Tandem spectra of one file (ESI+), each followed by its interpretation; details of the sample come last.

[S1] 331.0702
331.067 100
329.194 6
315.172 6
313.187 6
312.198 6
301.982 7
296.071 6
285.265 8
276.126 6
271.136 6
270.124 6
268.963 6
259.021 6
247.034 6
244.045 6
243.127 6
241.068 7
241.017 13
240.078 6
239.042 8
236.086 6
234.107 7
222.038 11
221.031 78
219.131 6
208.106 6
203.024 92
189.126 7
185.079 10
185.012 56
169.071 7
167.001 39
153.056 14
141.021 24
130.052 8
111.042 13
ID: Losses from the precursor: C6H10O4 to 185.012. Formula candidates: C11H15N4O6S+, score 0.38. Retention time: 63 s.

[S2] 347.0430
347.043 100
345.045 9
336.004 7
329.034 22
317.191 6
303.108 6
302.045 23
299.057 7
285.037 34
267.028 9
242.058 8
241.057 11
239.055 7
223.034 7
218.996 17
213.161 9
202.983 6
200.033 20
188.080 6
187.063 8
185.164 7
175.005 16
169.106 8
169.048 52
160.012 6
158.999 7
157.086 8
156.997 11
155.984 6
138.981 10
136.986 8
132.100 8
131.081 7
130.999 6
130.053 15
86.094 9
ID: Small ions: 157.086 C8H13O3+, 131.081 C5H11N2O2+. Retention time: 63 s.

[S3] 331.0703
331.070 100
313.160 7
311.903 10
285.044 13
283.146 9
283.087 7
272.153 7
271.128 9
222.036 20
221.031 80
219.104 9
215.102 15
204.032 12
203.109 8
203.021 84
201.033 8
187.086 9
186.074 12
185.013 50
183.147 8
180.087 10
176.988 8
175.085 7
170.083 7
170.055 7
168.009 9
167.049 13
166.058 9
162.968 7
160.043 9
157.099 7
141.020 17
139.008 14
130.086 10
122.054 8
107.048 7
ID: Losses from the precursor: C6H10O4 to 185.013. Small ions: 130.086 C6H12NO2+. Formula candidates: C11H15N4O6S+, score 0.15. Retention time: 65 s.

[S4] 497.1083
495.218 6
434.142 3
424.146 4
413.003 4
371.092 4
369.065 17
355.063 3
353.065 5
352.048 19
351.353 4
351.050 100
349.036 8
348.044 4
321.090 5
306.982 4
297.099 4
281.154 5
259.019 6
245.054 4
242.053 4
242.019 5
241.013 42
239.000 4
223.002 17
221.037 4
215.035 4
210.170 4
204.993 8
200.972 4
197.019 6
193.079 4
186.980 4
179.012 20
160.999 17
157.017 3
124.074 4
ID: Losses from the precursor: C6H10O4 to 351.050. Retention time: 65 s.

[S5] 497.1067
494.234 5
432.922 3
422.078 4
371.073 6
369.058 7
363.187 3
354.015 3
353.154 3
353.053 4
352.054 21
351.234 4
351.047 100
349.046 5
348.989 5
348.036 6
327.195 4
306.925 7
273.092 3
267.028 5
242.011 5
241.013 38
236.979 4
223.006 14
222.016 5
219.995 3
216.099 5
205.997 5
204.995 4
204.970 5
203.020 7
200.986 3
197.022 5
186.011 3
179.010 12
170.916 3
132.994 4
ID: Formula candidates: C19H22N4O10P+, score 0.29. Retention time: 67 s.

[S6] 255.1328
255.130 6
251.043 12
247.009 7
239.140 6
239.098 4
238.131 8
237.239 8
237.122 26 C12H17N2O3+ loss of H2O
219.108 10
205.031 6
198.117 9
191.191 9
179.054 5
177.116 6
176.126 10
175.121 76
164.095 7
154.090 6
152.051 10
150.094 6
148.112 100 C10H14N+
146.020 7
140.029 5
133.092 8
131.086 9 C10H11+
130.087 9 C6H12NO2+
123.054 9 C6H7N2O+
107.969 11
89.060 8 C4H9O2+
ID: Tentatively pyrraline, NC(CCCCn1c(C=O)ccc1CO)C(=O)O or a related isomer (C12H18N2O4, [M+H]+). A better scan would help confirm this. Retention time: 70 s.
Possible structures for C12H18N2O4 [M+H]+ (probability): pyrraline, NC(CCCCn1c(C=O)ccc1CO)C(=O)O: 34%; none of these: 66%

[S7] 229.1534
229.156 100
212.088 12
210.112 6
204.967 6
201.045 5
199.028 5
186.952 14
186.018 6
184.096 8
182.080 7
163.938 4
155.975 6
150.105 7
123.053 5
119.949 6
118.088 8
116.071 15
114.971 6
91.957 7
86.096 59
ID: Losses from the precursor: C2H7N to 184.096. Small ions: 116.071 C5H10NO2+, 86.096 C5H12N+. Possible markers: 86.096 (leucine or isoleucine immonium). Retention time: 78 s.

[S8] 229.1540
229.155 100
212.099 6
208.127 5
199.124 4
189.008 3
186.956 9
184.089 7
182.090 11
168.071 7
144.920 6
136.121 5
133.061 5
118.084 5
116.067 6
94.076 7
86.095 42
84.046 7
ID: Composition C11H21N2O3+; not identified further. A better scan would help confirm this. Retention time: 79 s.

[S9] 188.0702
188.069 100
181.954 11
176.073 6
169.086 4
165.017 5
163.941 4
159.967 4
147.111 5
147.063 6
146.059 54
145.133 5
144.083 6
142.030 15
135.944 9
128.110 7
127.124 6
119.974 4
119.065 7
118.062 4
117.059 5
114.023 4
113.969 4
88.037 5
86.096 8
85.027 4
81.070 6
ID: Ion formula probably C11H10NO2+. Retention time: 81 s.

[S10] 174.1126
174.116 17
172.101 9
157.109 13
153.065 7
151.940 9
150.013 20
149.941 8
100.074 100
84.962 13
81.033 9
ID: Ion C8H16NO3+, likely [M+H]+ of C8H15NO3; structure open. Some main peaks are unassigned, so the spectrum may be mixed. Retention time: 81 s.

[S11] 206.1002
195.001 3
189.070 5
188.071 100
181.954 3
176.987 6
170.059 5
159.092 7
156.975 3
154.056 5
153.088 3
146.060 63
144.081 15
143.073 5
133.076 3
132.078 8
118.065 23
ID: Small ions: 144.081 C10H10N+, 118.065 C8H8N+. Retention time: 81 s.

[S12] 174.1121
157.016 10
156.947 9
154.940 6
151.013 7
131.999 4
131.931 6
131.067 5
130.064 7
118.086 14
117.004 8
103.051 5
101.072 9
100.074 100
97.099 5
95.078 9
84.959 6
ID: Composition C8H16NO3+; not identified further. A better scan would help confirm this. Retention time: 82 s.

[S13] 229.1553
229.154 100 C11H21N2O3+ precursor
212.093 6
211.102 5
205.955 3
204.962 10
183.113 5 C9H15N2O2+ loss of C2H6O
182.086 5
175.116 4
167.035 5
165.080 7
164.940 5
121.069 4
117.073 7
116.071 60 C5H10NO2+
114.974 5
109.077 8 C6H9N2+
86.097 42 C5H12N+
ID: Ion C11H21N2O3+, likely [M+H]+ of C11H20N2O3; structure open. Class: Carboxylic acids and derivatives. Retention time: 87 s.
Possible structures for C11H20N2O3 [M+H]+ (probability): H-Ile-Pro-OH, CCC(C)C(N)C(=O)N1CCCC1C(=O)O: 16%; Leucylproline, CC(C)CC(N)C(=O)N1CCCC1C(=O)O: 9%; none of these: 75%

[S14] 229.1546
229.154 100 C11H21N2O3+ precursor
212.101 3
212.036 5
210.124 3
207.078 5
204.965 10
196.098 5
187.955 4
186.961 5
185.168 3
184.938 7
184.133 3
184.094 4
184.059 4
181.952 4
165.105 5
138.092 4
137.058 3
132.102 5 C6H14NO2+ loss of C5H7NO
117.071 4
116.071 100 C5H10NO2+
87.099 3
86.097 43 C5H12N+
85.934 4
ID: Ion C11H21N2O3+, likely [M+H]+ of C11H20N2O3; structure open. Class: Carboxylic acids and derivatives. A better scan would help confirm this. Retention time: 93 s.
Possible structures for C11H20N2O3 [M+H]+ (probability): H-Ile-Pro-OH, CCC(C)C(N)C(=O)N1CCCC1C(=O)O: 6%; Leucylproline, CC(C)CC(N)C(=O)N1CCCC1C(=O)O: 5%; none of these: 89%

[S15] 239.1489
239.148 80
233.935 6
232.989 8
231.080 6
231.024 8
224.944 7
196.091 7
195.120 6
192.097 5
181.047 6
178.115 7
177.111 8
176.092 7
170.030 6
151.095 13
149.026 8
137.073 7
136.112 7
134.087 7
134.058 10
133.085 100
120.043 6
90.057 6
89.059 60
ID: Ion formula probably C10H23O6+. Retention time: 101 s.

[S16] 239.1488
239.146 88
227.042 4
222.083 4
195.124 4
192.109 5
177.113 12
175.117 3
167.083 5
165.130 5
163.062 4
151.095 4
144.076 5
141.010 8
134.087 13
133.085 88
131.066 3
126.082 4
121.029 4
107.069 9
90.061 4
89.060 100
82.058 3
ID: Small ions: 133.085 C6H13O3+, 89.060 C4H9O2+. Possible markers: 133.085 (polyethylene glycol unit), 89.060 (polyethylene glycol unit). Formula candidates: C10H23O6+, score 0.37. Retention time: 102 s.

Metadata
Source: Homo sapiens
Instrument: maXis impact HD
Study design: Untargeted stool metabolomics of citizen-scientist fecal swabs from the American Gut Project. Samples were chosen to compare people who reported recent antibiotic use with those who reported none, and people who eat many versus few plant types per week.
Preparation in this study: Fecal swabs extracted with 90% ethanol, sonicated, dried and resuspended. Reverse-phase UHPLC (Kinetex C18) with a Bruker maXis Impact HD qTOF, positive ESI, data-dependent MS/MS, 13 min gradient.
Extract: 90% ethanol-water
Material: stool (fecal swab)
Method: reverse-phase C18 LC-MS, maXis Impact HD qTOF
Project: American Gut Phase 1 - Metabolomics
MassIVE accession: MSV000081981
